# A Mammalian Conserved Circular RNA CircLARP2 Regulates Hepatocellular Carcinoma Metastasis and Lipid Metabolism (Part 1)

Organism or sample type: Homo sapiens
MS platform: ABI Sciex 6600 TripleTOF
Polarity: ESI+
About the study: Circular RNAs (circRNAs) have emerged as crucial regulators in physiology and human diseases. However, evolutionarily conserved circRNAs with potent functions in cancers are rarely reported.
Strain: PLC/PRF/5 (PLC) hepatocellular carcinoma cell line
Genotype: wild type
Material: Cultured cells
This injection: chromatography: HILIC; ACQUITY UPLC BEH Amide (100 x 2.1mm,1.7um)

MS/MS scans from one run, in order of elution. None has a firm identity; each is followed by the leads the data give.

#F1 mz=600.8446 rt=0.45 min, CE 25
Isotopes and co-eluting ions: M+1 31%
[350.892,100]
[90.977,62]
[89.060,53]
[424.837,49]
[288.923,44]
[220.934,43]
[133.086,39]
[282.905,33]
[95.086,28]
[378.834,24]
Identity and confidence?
Likely inorganic or metal-containing ion. (p = 0.80)

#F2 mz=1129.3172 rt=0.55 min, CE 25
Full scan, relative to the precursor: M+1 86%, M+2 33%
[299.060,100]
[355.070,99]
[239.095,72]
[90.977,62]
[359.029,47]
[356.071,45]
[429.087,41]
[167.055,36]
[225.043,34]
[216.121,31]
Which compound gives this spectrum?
Likely siloxane background ion. (p = 0.95)

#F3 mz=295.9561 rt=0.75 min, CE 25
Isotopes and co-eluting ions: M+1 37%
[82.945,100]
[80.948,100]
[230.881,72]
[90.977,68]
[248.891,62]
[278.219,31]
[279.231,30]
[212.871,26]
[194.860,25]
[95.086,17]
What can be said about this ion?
Likely inorganic or metal-containing ion. (p = 0.65)
